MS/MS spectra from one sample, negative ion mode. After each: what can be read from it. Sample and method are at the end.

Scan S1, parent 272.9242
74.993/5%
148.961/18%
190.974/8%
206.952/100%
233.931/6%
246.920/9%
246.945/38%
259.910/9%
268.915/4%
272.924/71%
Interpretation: Likely inorganic or metal-containing ion. (p = 0.80). RT 755 s. Energy setting: 35.

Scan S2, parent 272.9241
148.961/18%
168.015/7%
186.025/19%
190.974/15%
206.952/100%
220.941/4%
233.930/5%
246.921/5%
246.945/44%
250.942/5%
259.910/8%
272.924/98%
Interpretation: Likely inorganic or metal-containing ion. (p = 0.80). RT 743 s. Energy setting: 35.

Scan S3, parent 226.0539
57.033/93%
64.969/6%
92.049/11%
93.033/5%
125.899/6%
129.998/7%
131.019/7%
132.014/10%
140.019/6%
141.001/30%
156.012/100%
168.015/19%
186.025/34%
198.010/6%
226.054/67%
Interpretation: Composition C10H12NO3S-; not identified further. RT 753 s. Energy setting: 35.

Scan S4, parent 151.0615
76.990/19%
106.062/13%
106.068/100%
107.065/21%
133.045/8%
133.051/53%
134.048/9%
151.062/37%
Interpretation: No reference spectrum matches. No confident formula. Neutral losses: H2O to 133.051. By mass alone: 133.051 C5H9O4-. RT 739 s. Energy setting: 35.

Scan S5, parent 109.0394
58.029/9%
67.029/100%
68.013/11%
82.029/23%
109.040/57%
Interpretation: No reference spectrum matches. No confident formula. Neutral losses: HCN to 82.029, C2H2O to 67.029. RT 753 s. Energy setting: 35.

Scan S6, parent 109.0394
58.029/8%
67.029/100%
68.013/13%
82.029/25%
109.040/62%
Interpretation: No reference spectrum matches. No confident formula. Neutral losses: HCN to 82.029, C2H2O to 67.029. RT 742 s. Energy setting: 35.

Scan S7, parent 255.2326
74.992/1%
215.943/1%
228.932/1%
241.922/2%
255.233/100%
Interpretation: Tentative composition C16H31O2-. RT 745 s. Energy setting: 35.

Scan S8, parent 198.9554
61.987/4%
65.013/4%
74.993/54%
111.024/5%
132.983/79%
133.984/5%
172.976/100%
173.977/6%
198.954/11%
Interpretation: Likely inorganic or metal-containing ion. (p = 0.80). RT 740 s. Energy setting: 35.

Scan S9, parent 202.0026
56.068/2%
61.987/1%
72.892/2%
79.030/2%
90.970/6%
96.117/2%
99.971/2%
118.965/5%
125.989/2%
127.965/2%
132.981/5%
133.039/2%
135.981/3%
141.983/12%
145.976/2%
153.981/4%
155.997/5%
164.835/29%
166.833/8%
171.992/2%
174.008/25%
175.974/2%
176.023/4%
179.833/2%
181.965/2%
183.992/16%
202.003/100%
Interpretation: Likely inorganic or metal-containing ion. (p = 0.80). RT 752 s. Energy setting: 35.

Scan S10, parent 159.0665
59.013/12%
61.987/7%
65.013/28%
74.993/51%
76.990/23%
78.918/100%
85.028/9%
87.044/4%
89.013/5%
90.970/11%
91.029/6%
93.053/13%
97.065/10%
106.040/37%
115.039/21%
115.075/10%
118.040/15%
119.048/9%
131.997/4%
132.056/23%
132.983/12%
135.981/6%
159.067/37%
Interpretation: Tentative composition C7H11O4-. A better scan would help confirm this. Some main peaks are unassigned, so the spectrum may be mixed. RT 746 s. Energy setting: 35.

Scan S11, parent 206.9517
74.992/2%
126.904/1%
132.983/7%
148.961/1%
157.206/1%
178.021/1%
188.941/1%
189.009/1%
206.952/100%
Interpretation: Likely inorganic or metal-containing ion. A better scan would help confirm this. (p = 0.78). RT 750 s. Energy setting: 35.

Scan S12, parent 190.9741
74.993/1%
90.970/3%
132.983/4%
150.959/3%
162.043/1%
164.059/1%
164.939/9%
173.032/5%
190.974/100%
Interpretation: Likely inorganic or metal-containing ion. (p = 0.80). RT 751 s. Energy setting: 35.

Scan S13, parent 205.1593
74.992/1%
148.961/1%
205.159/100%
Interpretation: Tentative composition C14H21O-. A better scan would help confirm this. RT 739 s. Energy setting: 35.

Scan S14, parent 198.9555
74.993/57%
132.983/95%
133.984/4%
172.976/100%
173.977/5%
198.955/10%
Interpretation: Likely inorganic or metal-containing ion. (p = 0.80). RT 755 s. Energy setting: 35.

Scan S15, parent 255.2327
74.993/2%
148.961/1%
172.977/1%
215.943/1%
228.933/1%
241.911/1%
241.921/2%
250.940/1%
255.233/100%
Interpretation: Composition C16H31O2-; not identified further. RT 756 s. Energy setting: 35.

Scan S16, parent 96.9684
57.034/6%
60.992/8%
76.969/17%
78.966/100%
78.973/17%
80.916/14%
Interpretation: Likely inorganic or metal-containing ion. (p = 0.80). RT 747 s. Energy setting: 35.

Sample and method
MS platform: Q Exactive
Treatment: 13C7,15N-labelled homarine
Method: HILIC negative mode DDA
Dose: 90 nM
Setting: Puget Sound seawater, 8 m depth, summer
Latitude and longitude as deposited: 48.15 N, 123.01 W
Material: marine particulate matter on filter
Time: 6 hours
Title: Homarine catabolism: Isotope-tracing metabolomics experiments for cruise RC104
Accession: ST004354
